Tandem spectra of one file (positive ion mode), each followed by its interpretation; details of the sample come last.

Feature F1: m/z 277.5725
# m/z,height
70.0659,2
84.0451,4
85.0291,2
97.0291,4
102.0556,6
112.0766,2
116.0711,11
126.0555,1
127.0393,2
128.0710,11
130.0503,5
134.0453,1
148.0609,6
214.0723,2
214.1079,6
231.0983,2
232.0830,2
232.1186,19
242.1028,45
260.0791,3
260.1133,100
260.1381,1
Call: Formula: undetermined. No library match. tR 2.1 min.

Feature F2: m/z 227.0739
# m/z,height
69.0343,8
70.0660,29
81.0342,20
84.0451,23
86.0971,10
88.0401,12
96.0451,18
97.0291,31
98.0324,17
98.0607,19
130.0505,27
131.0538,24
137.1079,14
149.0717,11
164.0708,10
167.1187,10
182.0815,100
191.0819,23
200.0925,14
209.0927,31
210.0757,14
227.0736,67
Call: Tentative composition C10H12NO5+. What was isolated is the M+1 isotope of that ion. Estimated probability 0.63. tR 2.1 min.

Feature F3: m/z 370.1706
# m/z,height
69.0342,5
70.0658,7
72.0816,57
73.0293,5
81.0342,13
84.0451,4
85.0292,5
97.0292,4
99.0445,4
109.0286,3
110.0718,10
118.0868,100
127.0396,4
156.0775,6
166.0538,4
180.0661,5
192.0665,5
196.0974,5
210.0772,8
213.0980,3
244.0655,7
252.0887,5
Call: Fragments with one fitting formula: 156.0775 C6H10N3O2+, 118.0868 C5H12NO2+, 110.0718 C5H8N3+, 85.0292 C4H5O2+, 81.0342 C5H5O+, 73.0293 C3H5O2+, 72.0816 C4H10N+, 70.0658 C4H8N+. Formula: undetermined. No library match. tR 2.0 min.

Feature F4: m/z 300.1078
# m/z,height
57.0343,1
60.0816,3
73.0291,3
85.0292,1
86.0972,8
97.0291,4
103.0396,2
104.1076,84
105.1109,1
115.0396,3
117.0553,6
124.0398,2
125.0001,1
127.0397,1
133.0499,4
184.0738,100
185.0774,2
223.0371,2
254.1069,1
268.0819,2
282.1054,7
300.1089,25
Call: Formula candidates: C13H18NO7+ (82% of fragment height). The first would be C13H17NO7 as [M+H]+. Under C13H18NO7+: main product ions: 133.0499 C5H9O4+, 117.0553 C5H9O3+, 104.1076 C5H14NO+, 97.0291 C5H5O2+, 86.0972 C5H12N+. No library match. tR 2.0 min.

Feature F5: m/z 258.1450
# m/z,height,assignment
69.0342,18,C4H5O+
84.0450,28,C4H6NO+
84.0814,30,C5H10N+
85.0291,19,C4H5O2+
96.0450,100,C5H6NO+
97.0290,61,C5H5O2+
104.1076,77,C5H14NO+
121.0652,27,C8H9O+
126.0554,24,C6H8NO2+
126.0917,29,C7H12NO+
127.0392,20,C6H7O3+
129.1025,40,C6H13N2O+
168.0659,50,C8H10NO3+
194.0811,26,C10H12NO3+
196.0608,24,
210.0766,23,
212.0897,26,
214.0719,20,
222.0755,32,
230.1024,18,
240.0865,84,
241.1180,54,
Call: Ion C11H20N3O4+, likely [M+H]+ of C11H19N3O4; structure open. Estimated probability 0.82. tR 2.0 min.

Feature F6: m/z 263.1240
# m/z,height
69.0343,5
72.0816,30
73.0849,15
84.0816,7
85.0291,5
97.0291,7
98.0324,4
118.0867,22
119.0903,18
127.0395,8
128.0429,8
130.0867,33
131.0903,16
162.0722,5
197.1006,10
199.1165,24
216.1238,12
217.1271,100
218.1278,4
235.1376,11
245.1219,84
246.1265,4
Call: Fragments with one fitting formula: 130.0867 C6H12NO2+, 127.0395 C6H7O3+, 118.0867 C5H12NO2+, 97.0291 C5H5O2+, 84.0816 C5H10N+, 72.0816 C4H10N+. Formula: undetermined. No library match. tR 2.0 min.

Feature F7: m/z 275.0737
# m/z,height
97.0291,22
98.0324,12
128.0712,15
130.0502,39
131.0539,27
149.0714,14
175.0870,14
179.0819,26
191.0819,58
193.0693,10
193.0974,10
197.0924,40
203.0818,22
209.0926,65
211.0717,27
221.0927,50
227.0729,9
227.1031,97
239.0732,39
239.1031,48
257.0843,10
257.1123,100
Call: Reads as calcium adduct ion (CaC9H19N2O3S+). Estimated probability 0.57. tR 2.0 min.

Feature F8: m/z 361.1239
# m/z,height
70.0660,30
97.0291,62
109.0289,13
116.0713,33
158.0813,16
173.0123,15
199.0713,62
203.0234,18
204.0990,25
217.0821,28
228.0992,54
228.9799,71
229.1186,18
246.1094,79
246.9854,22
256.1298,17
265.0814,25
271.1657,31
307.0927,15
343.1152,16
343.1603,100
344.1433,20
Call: Precursor loses H2O to 343.1152, 3 H2O to 307.0927, C6H10O5 to 199.0713. Fragments with one fitting formula: 116.0713 C5H10NO2+, 109.0289 C6H5O2+, 97.0291 C5H5O2+, 70.0660 C4H8N+. Possible markers: 70.0660 (proline immonium). Formula: undetermined. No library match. tR 2.0 min.

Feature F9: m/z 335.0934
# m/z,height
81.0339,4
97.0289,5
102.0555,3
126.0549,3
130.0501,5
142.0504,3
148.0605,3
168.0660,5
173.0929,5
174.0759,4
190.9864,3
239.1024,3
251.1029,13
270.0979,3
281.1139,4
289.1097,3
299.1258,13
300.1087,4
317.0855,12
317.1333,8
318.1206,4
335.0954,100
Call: Reads as calcium adduct ion (CaC11H23N2O5S+). Estimated probability 0.53. tR 2.1 min.

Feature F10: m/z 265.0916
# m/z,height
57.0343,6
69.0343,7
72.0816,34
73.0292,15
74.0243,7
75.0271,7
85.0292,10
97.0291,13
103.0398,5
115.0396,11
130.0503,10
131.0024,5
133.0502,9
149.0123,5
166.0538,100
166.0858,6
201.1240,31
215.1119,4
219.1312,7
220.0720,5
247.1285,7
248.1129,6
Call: Fragments with one fitting formula: 133.0502 C5H9O4+, 130.0503 C5H8NO3+, 115.0396 C5H7O3+, 97.0291 C5H5O2+, 85.0292 C4H5O2+, 74.0243 C2H4NO2+, 73.0292 C3H5O2+, 72.0816 C4H10N+, 69.0343 C4H5O+, 57.0343 C3H5O+. Formula: undetermined. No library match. tR 2.0 min.

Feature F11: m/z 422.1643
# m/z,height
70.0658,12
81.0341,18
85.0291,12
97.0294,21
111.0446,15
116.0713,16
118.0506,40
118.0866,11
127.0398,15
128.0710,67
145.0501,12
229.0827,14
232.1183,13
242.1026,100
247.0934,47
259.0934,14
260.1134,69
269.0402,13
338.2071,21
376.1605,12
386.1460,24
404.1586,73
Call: Precursor loses 2 H2O to 386.1460, CH2O2 to 376.1605, C6H10O5 to 260.1134, C6H12O6 to 242.1026. Fragments with one fitting formula: 145.0501 C6H9O4+, 128.0710 C6H10NO2+, 127.0398 C6H7O3+, 118.0866 C5H12NO2+, 118.0506 C4H8NO3+, 116.0713 C5H10NO2+, 111.0446 C6H7O2+, 97.0294 C5H5O2+, 85.0291 C4H5O2+, 81.0341 C5H5O+, 70.0658 C4H8N+. Formula: undetermined. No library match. tR 2.0 min.

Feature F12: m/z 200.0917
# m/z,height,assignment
81.0342,4,C5H5O+
97.0291,4,C5H5O2+
98.9848,31,
126.0917,5,C7H12NO+
127.0159,29,
128.0711,3,C6H10NO2+
128.9513,5,
136.0761,5,C8H10NO+
152.0706,4,C8H10NO2+
154.0513,4,C7H8NO3+
154.0867,55,C8H12NO2+
156.0659,7,C7H10NO3+
158.9868,3,
164.0711,5,C9H10NO2+
172.0970,4,C8H14NO3+
176.9742,6,
176.9978,15,
182.0457,4,
182.0818,22,C9H12NO3+
182.1179,6,
183.1133,5,
200.0922,100,precursor
Call: Ion C9H14NO4+, likely [M+H]+ of C9H13NO4; structure open. Estimated probability 0.75. tR 2.0 min.

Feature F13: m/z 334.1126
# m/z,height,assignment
70.0660,35,C4H8N+
81.0344,31,C5H5O+
97.0292,52,C5H5O2+
102.0555,73,C4H8NO2+
118.0864,27,C5H12NO2+
130.0503,70,C5H8NO3+
142.0502,41,C6H8NO3+
148.0611,68,C5H10NO4+
159.0768,66,
170.0457,45,C7H8NO4+
173.0927,29,
187.0718,67,
190.0716,51,C7H12NO5+
205.0829,45,
217.0831,39,
240.0873,72,C11H14NO5+
268.1382,31,
288.1089,100,C12H18NO7+
298.1297,38,
316.1044,32,C13H18NO8+
316.1410,89,
334.1137,36,precursor
Call: Tentative composition C13H20NO9+. Another ion of the same compound would help confirm this. Estimated probability 0.61. tR 2.1 min.

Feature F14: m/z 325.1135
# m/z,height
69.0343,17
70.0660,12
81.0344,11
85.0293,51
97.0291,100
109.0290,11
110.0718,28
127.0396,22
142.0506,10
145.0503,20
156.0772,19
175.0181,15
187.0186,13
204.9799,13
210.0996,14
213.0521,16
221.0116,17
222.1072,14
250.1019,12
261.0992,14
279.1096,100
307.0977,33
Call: Precursor loses CH2O2 to 279.1096, CH2O2 + H2O to 261.0992, C6H12O6 to 145.0503. Fragments with one fitting formula: 156.0772 C6H10N3O2+, 145.0503 C6H9O4+, 142.0506 C6H8NO3+, 127.0396 C6H7O3+, 110.0718 C5H8N3+, 109.0290 C6H5O2+, 97.0291 C5H5O2+, 85.0293 C4H5O2+, 81.0344 C5H5O+, 70.0660 C4H8N+, 69.0343 C4H5O+. Possible markers: 110.0718 (histidine immonium). Formula candidates: C13H17N4O6+ (71% of fragment height). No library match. tR 2.0 min.

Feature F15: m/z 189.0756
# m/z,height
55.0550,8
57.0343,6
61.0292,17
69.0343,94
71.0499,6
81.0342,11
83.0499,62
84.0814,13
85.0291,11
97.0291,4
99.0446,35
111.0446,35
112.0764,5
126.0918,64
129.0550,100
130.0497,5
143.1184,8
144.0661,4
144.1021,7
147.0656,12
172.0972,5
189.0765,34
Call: Precursor loses C2H2O to 147.0656, C2H4O2 to 129.0550. Fragments with one fitting formula: 129.0550 C6H9O3+, 126.0918 C7H12NO+, 112.0764 C6H10NO+, 111.0446 C6H7O2+, 99.0446 C5H7O2+, 85.0291 C4H5O2+, 84.0814 C5H10N+, 83.0499 C5H7O+, 81.0342 C5H5O+, 71.0499 C4H7O+, 69.0343 C4H5O+, 61.0292 C2H5O2+, 57.0343 C3H5O+, 55.0550 C4H7+. Formula: undetermined. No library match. tR 2.0 min.

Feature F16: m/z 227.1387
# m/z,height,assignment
70.0659,11,C4H8N+
81.0343,10,C5H5O+
84.0451,11,C4H6NO+
88.0400,6,C3H6NO2+
96.0451,11,C5H6NO+
97.0290,14,C5H5O2+
98.0324,8,
98.0606,10,C5H8NO+
115.0395,6,C5H7O3+
130.0501,9,C5H8NO3+
131.0536,8,
133.0501,8,
137.1078,7,C8H13N2+
149.0713,7,C8H9N2O+
167.1184,6,C9H15N2O+
182.0814,74,C9H12NO3+
191.0820,14,
192.0661,5,
200.0921,9,
209.0925,15,
210.0759,11,
227.1394,100,precursor
Call: Tentative composition C11H19N2O3+. Estimated probability 0.52. tR 2.0 min.

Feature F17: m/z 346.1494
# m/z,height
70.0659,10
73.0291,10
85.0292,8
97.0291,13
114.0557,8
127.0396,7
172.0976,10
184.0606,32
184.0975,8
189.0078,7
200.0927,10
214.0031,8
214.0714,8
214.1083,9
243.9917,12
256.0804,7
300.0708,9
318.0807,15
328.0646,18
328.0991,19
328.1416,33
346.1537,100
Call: Precursor loses H2O to 328.1416, C5H8O4 to 214.1083, C6H10O4 to 200.0927, C6H10O5 to 184.0975. Fragments with one fitting formula: 172.0976 C8H14NO3+, 127.0396 C6H7O3+, 114.0557 C5H8NO2+, 97.0291 C5H5O2+, 85.0292 C4H5O2+, 73.0291 C3H5O2+, 70.0659 C4H8N+. Possible markers: 70.0659 (proline immonium). Formula: undetermined. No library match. tR 2.1 min.

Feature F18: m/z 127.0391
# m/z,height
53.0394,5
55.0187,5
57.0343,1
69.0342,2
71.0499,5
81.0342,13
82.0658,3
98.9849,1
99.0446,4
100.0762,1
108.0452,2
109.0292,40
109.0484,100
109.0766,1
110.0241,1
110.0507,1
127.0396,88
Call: The ion is C6H7O3+. tR 2.0 min.

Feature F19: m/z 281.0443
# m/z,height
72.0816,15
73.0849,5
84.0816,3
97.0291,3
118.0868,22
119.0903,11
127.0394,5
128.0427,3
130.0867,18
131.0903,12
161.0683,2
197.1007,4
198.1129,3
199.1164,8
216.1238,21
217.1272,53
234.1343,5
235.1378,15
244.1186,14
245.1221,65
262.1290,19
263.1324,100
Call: Fragments with one fitting formula: 130.0867 C6H12NO2+, 118.0868 C5H12NO2+, 72.0816 C4H10N+. Formula: undetermined. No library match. tR 2.0 min.

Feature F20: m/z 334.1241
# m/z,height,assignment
70.0659,32,C4H8N+
81.0343,28,C5H5O+
84.0448,26,C4H6NO+
97.0291,38,C5H5O2+
102.0554,71,C4H8NO2+
118.0870,26,C5H12NO2+
130.0503,57,C5H8NO3+
142.0502,28,C6H8NO3+
148.0608,64,C5H10NO4+
159.0769,56,C6H11N2O3+
170.0452,46,C7H8NO4+
172.0609,31,C7H10NO4+
173.0921,33,C7H13N2O3+
187.0718,57,C7H11N2O4+
190.0716,45,C7H12NO5+
205.0826,49,C7H13N2O5+
217.0832,36,C8H13N2O5+
240.0871,67,C11H14NO5+
288.1085,92,
298.1296,40,
316.1036,26,
316.1400,100,
Call: Ion C12H20N3O8+, likely [M+H]+ of C12H19N3O8; structure open. Estimated probability 0.97. tR 2.1 min.

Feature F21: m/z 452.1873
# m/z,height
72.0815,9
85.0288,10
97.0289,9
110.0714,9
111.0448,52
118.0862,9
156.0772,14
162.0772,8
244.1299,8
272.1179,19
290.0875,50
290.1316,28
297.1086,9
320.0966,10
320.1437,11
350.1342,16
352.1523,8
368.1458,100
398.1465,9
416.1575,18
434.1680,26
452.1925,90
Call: Fragments with one fitting formula: 162.0772 C6H12NO4+, 156.0772 C6H10N3O2+, 118.0862 C5H12NO2+, 111.0448 C6H7O2+, 110.0714 C5H8N3+, 97.0289 C5H5O2+, 85.0288 C4H5O2+, 72.0815 C4H10N+. Formula: undetermined. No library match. tR 2.0 min.

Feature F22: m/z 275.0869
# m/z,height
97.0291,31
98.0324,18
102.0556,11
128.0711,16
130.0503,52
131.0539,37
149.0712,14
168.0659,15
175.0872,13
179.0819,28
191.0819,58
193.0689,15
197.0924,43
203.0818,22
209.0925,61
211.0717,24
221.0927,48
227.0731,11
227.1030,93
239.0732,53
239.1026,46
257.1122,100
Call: Precursor loses CH2O2 + H2O to 211.0717. Fragments with one fitting formula: 168.0659 C8H10NO3+, 149.0712 C8H9N2O+, 130.0503 C5H8NO3+, 128.0711 C6H10NO2+, 102.0556 C4H8NO2+, 97.0291 C5H5O2+. Formula: undetermined. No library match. tR 2.0 min.

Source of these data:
Source given for the study: cereal vinegar sediment (food)
Acquired on: Q Exactive HF-X
Material: cereal vinegar sediment
Extract: 80% methanol
Method: positive mode, HSS T3, Q Exactive HF-X
Study: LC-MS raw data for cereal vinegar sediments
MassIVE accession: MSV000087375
